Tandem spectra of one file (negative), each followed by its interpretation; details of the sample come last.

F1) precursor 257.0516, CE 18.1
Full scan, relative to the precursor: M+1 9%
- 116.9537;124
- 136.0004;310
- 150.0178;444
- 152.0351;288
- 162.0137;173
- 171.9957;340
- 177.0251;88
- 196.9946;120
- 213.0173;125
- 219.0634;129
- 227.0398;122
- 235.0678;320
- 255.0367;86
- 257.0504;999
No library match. No formula scored well. Precursor loses CH2O to 227.0398. Observed at 79 s.

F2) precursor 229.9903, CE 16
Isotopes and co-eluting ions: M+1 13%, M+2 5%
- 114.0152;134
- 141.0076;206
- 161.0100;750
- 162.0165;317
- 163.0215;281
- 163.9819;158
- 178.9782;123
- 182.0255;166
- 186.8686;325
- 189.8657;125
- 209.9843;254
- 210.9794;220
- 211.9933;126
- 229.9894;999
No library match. No formula scored well. Precursor loses HF to 209.9843. Observed at 335 s.

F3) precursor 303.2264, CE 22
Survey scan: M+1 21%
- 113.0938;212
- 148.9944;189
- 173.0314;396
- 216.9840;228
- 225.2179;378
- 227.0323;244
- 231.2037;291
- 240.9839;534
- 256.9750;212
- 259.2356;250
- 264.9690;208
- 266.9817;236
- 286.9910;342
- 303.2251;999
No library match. No formula scored well. Precursor loses CO2 to 259.2356. Observed at 544 s.

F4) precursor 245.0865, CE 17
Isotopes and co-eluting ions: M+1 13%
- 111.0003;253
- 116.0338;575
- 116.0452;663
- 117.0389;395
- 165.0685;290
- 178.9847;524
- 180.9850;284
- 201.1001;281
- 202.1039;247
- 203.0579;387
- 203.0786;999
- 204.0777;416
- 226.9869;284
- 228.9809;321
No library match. No formula scored well. Precursor loses C5H7NO3 to 116.0452. Observed at 281 s.

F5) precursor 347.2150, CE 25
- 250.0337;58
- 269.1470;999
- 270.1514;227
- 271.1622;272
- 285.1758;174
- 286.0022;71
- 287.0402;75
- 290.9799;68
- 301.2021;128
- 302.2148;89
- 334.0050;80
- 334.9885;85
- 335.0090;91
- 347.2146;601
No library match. Ranked ion formulas (unconfirmed): C16H31N2O6- (19% of fragment height). Observed at 356 s.

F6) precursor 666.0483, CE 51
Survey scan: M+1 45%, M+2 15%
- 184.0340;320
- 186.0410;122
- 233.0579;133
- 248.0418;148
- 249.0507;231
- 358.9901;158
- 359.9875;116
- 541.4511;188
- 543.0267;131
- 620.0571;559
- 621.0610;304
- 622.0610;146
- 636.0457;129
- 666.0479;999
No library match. No formula scored well. Precursor loses CO2 to 622.0610. Observed at 641 s.

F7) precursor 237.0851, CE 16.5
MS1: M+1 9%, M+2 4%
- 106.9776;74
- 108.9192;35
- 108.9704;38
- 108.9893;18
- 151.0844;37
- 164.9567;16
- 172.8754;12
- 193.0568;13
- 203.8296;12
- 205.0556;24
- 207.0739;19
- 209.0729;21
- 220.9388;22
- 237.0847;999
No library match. No formula scored well. Precursor loses CH2O to 207.0739, C3H2O3 to 151.0844. Observed at 110 s.

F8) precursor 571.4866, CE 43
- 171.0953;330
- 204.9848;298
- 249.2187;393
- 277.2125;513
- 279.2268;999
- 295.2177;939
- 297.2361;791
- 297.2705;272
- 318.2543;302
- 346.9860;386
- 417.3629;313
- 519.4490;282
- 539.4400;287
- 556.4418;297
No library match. No formula scored well. Observed at 646 s.

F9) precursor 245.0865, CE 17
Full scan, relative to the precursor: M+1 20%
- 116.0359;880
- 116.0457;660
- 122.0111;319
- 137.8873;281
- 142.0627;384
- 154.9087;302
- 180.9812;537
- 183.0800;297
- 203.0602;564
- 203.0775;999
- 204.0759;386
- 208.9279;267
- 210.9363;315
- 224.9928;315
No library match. No formula scored well. Precursor loses C5H7NO3 to 116.0457. Observed at 186 s.

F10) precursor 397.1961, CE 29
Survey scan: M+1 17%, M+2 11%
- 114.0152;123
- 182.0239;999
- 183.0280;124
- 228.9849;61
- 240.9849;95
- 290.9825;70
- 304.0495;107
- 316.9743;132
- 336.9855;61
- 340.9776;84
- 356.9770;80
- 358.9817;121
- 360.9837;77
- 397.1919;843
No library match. Ranked ion formulas (unconfirmed): C19H29N2O7- (22% of fragment height). Observed at 434 s.

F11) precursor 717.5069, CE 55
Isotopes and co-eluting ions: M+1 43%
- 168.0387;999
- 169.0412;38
Ion formula probably C39H75ClN2O5P-. Another ion of the same compound would help confirm this. Some main peaks are unassigned, so the spectrum may be mixed. Observed at 643 s.

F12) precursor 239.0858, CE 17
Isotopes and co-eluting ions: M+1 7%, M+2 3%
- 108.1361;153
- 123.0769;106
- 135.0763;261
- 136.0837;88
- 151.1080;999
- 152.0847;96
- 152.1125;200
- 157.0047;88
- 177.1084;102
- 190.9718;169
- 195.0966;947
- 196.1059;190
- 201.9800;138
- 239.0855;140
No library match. Ranked ion formulas (unconfirmed): C7H15N2O7- (38% of fragment height). Precursor loses CO2 to 195.0966. Observed at 269 s.

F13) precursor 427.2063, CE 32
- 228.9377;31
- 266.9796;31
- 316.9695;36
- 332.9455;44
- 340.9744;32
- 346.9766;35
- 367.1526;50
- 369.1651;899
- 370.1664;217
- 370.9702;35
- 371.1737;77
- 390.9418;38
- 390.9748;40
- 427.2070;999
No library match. Ranked ion formulas (unconfirmed): C20H31N2O8- (20% of fragment height). The spectrum may be mixed. Observed at 444 s.

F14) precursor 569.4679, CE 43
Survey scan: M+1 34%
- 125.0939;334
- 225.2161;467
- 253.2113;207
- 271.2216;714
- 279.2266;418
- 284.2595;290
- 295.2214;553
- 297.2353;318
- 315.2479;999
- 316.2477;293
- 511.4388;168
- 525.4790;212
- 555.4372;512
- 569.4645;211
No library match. No formula scored well. Precursor loses CO2 to 525.4790. Observed at 630 s.

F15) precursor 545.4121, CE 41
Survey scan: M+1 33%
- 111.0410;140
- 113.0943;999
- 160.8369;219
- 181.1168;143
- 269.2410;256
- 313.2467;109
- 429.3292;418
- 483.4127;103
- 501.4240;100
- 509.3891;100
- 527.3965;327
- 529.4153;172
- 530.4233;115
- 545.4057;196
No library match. No formula scored well. Precursor loses 2 H2O to 509.3891. Observed at 612 s.

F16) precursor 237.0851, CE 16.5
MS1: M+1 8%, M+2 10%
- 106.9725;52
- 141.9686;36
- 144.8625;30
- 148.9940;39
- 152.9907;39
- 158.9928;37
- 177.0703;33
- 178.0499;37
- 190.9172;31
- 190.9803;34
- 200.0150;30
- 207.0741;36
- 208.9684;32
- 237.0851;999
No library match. No formula scored well. Precursor loses CH2O to 207.0741. Observed at 352 s.

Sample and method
Species: Homo sapiens
Mass spectrometer: Agilent 6550 QTOF
Study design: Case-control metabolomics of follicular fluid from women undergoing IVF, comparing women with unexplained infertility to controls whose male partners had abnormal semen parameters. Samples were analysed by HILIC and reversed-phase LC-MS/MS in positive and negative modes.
Material: follicular fluid
Method: RPLC negative mode
Sample: fertility status: Control; sample source: Follicular fluid
Study: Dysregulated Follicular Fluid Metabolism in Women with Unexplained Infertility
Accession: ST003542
